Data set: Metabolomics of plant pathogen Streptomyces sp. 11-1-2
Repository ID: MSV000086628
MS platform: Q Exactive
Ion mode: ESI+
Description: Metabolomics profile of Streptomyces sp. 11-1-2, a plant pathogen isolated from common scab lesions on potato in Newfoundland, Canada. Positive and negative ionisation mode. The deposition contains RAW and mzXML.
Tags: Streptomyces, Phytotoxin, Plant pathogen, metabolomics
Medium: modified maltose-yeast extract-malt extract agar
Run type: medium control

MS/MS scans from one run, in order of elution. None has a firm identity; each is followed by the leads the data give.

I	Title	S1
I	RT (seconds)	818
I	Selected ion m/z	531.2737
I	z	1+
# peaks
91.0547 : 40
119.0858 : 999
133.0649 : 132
Tentative formulas, best first: C33H39O6+ (score 0.82, explains 100%); C25H43N2O8S+ (score 0.10, explains 100%). Under C33H39O6+: fragments: 133.0649 C9H9O+, 119.0858 C9H11+. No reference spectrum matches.

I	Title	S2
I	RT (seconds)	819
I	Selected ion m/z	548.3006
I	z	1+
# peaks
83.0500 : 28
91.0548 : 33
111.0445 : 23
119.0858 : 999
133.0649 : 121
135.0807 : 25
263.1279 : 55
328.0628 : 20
Tentative formulas, best first: C33H42NO6+ (score 0.80, explains 76%). Under C33H42NO6+: peaks explained: 263.1279 C15H19O4+, 133.0649 C9H9O+, 119.0858 C9H11+. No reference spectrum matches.

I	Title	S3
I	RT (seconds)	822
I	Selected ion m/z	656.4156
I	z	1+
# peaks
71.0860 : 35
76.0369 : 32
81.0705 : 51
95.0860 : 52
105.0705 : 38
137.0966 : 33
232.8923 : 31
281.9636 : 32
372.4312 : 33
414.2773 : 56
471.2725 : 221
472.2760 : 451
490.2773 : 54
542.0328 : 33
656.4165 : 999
By mass alone: 137.0966 C9H13O+, 105.0705 C8H9+, 95.0860 C7H11+, 81.0705 C6H9+, 71.0860 C5H11+. Formula: undetermined. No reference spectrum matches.

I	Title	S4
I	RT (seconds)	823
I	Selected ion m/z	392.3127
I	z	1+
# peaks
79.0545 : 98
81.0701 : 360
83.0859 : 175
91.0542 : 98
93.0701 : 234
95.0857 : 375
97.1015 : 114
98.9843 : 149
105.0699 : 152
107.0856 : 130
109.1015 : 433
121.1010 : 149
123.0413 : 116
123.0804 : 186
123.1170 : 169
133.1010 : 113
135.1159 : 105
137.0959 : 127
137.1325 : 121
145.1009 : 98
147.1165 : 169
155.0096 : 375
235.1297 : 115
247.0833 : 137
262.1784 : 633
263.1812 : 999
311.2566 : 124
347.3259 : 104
By mass alone: 147.1165 C11H15+, 145.1009 C11H13+, 137.1325 C10H17+, 137.0959 C9H13O+, 133.1010 C10H13+, 123.1170 C9H15+, 123.0804 C8H11O+, 121.1010 C9H13+, 109.1015 C8H13+, 107.0856 C8H11+, 105.0699 C8H9+, 97.1015 C7H13+, 95.0857 C7H11+, 93.0701 C7H9+, 91.0542 C7H7+, 83.0859 C6H11+, 81.0701 C6H9+, 79.0545 C6H7+. Formula: undetermined. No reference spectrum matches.

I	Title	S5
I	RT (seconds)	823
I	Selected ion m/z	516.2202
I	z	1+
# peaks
79.0087 : 19
87.0445 : 37 <C4H7O2+>
95.0861 : 39 <C7H11+>
103.0396 : 25
109.1014 : 22
121.0650 : 22
123.0424 : 38 <C5H8NaO2+>
137.0579 : 29
151.0365 : 43 <C6H8NaO3+>
175.9667 : 21
178.0842 : 154 <C8H13NNaO2+>
187.0738 : 81 <C10H12NaO2+>
187.1100 : 68 <C11H16NaO+>
206.0785 : 30
224.0893 : 889 <C9H15NNaO4+>
388.1721 : 27
516.2214 : 999 <C25H35NNaO9+ (precursor)>
Best ion formula, uncertain: C25H35NNaO9+.

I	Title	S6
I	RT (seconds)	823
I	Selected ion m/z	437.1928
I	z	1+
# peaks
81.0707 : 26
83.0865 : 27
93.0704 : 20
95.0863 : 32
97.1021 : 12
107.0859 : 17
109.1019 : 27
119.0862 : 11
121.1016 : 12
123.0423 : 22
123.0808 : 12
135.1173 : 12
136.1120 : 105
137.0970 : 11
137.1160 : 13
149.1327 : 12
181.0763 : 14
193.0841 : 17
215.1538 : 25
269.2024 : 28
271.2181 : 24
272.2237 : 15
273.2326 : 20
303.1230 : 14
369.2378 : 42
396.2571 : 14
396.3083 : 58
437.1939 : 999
By mass alone: 149.1327 C11H17+, 136.1120 C9H14N+, 135.1173 C10H15+, 123.0808 C8H11O+, 121.1016 C9H13+, 119.0862 C9H11+, 109.1019 C8H13+, 107.0859 C8H11+, 95.0863 C7H11+, 93.0704 C7H9+. Formula: undetermined. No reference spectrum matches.

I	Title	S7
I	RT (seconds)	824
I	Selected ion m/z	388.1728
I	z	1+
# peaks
71.0863 : 38 <C5H11+>
75.0446 : 70 <C3H7O2+>
81.0708 : 47 <C6H9+>
83.0863 : 30
95.0863 : 58 <C7H11+>
105.0705 : 25
109.1019 : 34
110.0605 : 56 <C6H8NO+>
123.1171 : 21
131.0705 : 26
138.0193 : 36 <C6H4NO3+>
215.0686 : 41 <C11H12NaO3+ (C8H15NO3 lost)>
224.0898 : 38 <C9H15NNaO4+ (C10H12O2 lost)>
240.2398 : 22
248.0894 : 648 <C11H15NNaO4+ (C8H12O2 lost)>
256.0946 : 118 <C13H15NNaO3+ (C6H12O3 lost)>
257.1021 : 21
264.0836 : 90
274.0694 : 20
292.0793 : 126 <C12H15NNaO6+ (C7H12 lost)>
310.0896 : 897
326.1726 : 815 <C18H25NNaO3+ (CH2O3 lost)>
342.1680 : 128 <C18H25NNaO4+ (CH2O2 lost)>
347.2618 : 43
352.1529 : 67
370.1627 : 189 <C19H25NNaO5+ (H2O lost)>
388.1732 : 999 <C19H27NNaO6+ (precursor)>
Composition C19H27NNaO6+; not identified further.

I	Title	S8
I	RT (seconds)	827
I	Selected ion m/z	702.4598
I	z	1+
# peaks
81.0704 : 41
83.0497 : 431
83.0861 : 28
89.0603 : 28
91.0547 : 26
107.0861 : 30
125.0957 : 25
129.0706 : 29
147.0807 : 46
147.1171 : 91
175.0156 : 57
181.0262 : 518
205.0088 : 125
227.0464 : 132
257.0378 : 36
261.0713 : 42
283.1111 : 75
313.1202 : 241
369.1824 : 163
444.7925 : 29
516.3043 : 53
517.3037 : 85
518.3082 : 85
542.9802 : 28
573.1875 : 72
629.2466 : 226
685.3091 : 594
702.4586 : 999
By mass alone: 147.1171 C11H15+, 107.0861 C8H11+, 83.0497 C5H7O+, 81.0704 C6H9+. Formula: undetermined. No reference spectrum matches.

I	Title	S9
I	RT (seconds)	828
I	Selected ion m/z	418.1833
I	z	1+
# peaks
139.0366 : 34
148.0366 : 21
176.0317 : 25
187.0727 : 21
192.0267 : 210 <C7H7NNaO4+>
194.0426 : 561 <C7H9NNaO4+>
270.1101 : 999 <C14H17NNaO3+ (C6H12O4 lost)>
350.2143 : 116
368.1460 : 37
377.3203 : 129
418.1832 : 216 <C20H29NNaO7+ (precursor)>
Ion C20H29NNaO7+, likely [M+Na]+ of C20H29NO7; structure open.

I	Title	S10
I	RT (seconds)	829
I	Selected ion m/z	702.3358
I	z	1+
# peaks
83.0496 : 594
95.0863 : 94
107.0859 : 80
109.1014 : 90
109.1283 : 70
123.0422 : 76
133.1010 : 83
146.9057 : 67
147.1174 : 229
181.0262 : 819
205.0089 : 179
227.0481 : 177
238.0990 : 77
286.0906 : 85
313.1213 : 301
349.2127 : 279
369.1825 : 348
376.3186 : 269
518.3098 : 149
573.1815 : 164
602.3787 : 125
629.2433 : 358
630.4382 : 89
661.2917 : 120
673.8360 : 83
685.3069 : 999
By mass alone: 147.1174 C11H15+, 133.1010 C10H13+, 109.1014 C8H13+, 107.0859 C8H11+, 95.0863 C7H11+, 83.0496 C5H7O+. Formula: undetermined. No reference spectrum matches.

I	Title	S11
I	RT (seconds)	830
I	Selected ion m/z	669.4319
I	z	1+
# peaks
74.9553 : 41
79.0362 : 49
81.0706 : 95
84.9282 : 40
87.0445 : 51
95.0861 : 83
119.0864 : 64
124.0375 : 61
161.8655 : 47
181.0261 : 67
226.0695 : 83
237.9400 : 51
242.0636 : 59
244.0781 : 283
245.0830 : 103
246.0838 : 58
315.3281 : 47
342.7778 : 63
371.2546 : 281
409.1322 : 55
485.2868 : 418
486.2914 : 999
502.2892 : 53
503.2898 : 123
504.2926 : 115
By mass alone: 95.0861 C7H11+, 87.0445 C4H7O2+, 81.0706 C6H9+. Formula: undetermined. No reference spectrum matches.

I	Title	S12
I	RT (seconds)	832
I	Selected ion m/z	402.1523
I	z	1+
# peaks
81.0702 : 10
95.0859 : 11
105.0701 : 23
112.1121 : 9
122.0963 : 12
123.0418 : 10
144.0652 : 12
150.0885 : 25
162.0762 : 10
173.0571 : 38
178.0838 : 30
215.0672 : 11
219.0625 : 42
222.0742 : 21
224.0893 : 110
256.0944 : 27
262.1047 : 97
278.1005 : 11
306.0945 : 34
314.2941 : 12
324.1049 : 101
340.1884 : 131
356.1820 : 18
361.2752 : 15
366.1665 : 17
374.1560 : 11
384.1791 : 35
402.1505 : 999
Neutral losses: C6H6 to 324.1049, C6H10O4 to 256.0944. By mass alone: 144.0652 C6H10NO3+, 122.0963 C8H12N+, 112.1121 C7H14N+, 105.0701 C8H9+, 95.0859 C7H11+, 81.0702 C6H9+. Formula: undetermined. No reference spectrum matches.

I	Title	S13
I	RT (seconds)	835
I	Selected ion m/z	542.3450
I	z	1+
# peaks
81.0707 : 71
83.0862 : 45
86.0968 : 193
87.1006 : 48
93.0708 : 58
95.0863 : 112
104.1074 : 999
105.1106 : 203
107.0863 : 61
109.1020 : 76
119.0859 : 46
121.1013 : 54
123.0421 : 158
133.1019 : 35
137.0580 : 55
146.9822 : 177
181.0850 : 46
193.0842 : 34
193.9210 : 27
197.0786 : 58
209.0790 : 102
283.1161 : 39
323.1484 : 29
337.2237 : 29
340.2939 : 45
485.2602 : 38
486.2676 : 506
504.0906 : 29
By mass alone: 121.1013 C9H13+, 107.0863 C8H11+, 104.1074 C5H14NO+, 86.0968 C5H12N+. Often a marker: 104.1074 (choline), 86.0968 (leucine or isoleucine immonium); isomers are possible. Formula: undetermined. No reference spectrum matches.

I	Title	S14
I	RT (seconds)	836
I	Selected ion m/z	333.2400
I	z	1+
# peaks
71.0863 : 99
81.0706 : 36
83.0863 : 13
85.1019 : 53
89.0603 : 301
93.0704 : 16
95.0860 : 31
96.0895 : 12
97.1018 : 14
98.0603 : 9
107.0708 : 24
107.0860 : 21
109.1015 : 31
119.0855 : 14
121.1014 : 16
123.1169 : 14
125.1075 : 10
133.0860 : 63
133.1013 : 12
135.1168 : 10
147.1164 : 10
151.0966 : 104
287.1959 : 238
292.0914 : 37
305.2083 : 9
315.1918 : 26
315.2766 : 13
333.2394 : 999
By mass alone: 151.0966 C6H15O4+, 133.0860 C6H13O3+, 121.1014 C9H13+, 109.1015 C8H13+, 107.0860 C8H11+, 107.0708 C4H11O3+, 95.0860 C7H11+, 93.0704 C7H9+, 89.0603 C4H9O2+, 85.1019 C6H13+, 81.0706 C6H9+. Often a marker: 133.0860 (polyethylene glycol unit), 89.0603 (polyethylene glycol unit); isomers are possible. Formula: undetermined. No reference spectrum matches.

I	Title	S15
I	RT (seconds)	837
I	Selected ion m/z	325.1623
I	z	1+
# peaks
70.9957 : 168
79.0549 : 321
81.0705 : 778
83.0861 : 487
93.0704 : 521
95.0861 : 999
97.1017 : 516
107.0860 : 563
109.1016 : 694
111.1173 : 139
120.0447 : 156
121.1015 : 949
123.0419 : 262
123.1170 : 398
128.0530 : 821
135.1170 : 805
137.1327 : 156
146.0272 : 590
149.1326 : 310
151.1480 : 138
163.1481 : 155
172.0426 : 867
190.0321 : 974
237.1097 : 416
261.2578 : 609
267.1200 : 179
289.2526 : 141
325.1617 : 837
By mass alone: 163.1481 C12H19+, 151.1480 C11H19+, 149.1326 C11H17+, 137.1327 C10H17+, 135.1170 C10H15+, 123.1170 C9H15+, 121.1015 C9H13+, 111.1173 C8H15+, 109.1016 C8H13+, 107.0860 C8H11+, 97.1017 C7H13+, 95.0861 C7H11+, 93.0704 C7H9+, 83.0861 C6H11+, 81.0705 C6H9+, 79.0549 C6H7+. Formula: undetermined. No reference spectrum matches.

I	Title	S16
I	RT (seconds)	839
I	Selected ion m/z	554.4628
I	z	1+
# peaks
71.0862 : 241 <C5H11+>
73.0654 : 45 <C4H9O+>
83.0862 : 55 <C6H11+>
85.1018 : 307 <C6H13+>
87.0447 : 96 <C4H7O2+>
89.0603 : 999
99.1172 : 22
107.0708 : 45 <C4H11O3+>
117.0914 : 55 <C6H13O2+>
131.1069 : 245 <C7H15O2+>
141.1639 : 20
147.1016 : 44 <C7H15O3+>
229.2164 : 308 <C14H29O2+>
287.2581 : 246 <C17H35O3+>
[M+NH4]+ of C29H60O8; a weak lead is CCCCCCCCCCCCCCCOCCOCCOCCOCCOCCOCCOCCO or something close to it.

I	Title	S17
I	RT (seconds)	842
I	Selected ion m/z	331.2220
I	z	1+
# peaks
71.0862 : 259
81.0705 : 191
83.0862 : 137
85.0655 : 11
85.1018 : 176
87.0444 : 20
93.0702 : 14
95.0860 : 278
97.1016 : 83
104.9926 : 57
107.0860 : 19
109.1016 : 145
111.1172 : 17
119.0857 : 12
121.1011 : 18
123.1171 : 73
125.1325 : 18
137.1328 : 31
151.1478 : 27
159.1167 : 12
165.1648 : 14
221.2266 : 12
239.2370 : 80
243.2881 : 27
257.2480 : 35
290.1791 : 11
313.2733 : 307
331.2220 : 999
By mass alone: 137.1328 C10H17+, 125.1325 C9H17+, 123.1171 C9H15+, 121.1011 C9H13+, 111.1172 C8H15+, 109.1016 C8H13+, 107.0860 C8H11+, 97.1016 C7H13+, 95.0860 C7H11+, 87.0444 C4H7O2+, 85.1018 C6H13+, 83.0862 C6H11+, 81.0705 C6H9+, 71.0862 C5H11+. Formula: undetermined. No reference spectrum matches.

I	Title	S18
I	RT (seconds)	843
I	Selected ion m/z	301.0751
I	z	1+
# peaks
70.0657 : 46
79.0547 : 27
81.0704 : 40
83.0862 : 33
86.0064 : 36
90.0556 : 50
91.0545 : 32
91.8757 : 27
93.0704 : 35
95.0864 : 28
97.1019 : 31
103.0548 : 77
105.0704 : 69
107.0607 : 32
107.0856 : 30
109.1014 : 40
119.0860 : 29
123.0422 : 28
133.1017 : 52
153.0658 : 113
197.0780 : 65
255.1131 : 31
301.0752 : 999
Tentative formulas, best first: C14H13N4O2S+ (score 0.62, explains 82%); C8H14N4NaO7+ (score 0.13, explains 78%). Top candidate: [M+H]+ of C14H12N4O2S. Under C14H13N4O2S+: peaks explained: 153.0658 C7H9N2O2+, 107.0607 C6H7N2+, 105.0704 C8H9+, 103.0548 C8H7+, 93.0704 C7H9+, 91.0545 C7H7+, 86.0064 C3H4NS+, 81.0704 C6H9+, 79.0547 C6H7+, 70.0657 C4H8N+. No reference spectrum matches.

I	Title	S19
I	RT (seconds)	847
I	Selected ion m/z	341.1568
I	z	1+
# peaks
71.0863 : 139 <C5H11+>
76.0763 : 170
81.0705 : 151 <C6H9+>
83.0860 : 90 <C6H11+>
85.1019 : 66 <C6H13+>
90.0555 : 218
91.0545 : 58 <C7H7+>
93.0705 : 56 <C7H9+>
95.0861 : 233 <C7H11+>
97.1014 : 125 <C7H13+>
109.1015 : 193 <C8H13+>
111.1170 : 64 <C8H15+>
121.0632 : 62 <C6H10NaO+>
123.0419 : 377 <C5H8NaO2+>
123.1169 : 66 <C9H15+>
137.0575 : 151 <C6H10NaO2+>
145.1016 : 66 <C11H13+ (C4H13NaO7 lost)>
146.0260 : 58
172.0427 : 77
179.0676 : 72 <C8H12NaO3+ (C7H14O4 lost)>
181.0831 : 60 <C8H14NaO3+ (C7H12O4 lost)>
183.0626 : 135 <C7H12NaO4+ (C8H14O3 lost)>
193.0836 : 191 <C9H14NaO3+ (C6H12O4 lost)>
197.0793 : 76 <C8H14NaO4+ (C7H12O3 lost)>
209.0783 : 276 <C9H14NaO4+ (C6H12O3 lost)>
237.1105 : 131 <C11H18NaO4+ (C4H8O3 lost)>
267.1204 : 150 <C12H20NaO5+ (C3H6O2 lost)>
341.1566 : 999 <C15H26NaO7+ (precursor)>
Best ion formula, uncertain: C15H26NaO7+. The call may need more than this one scan.
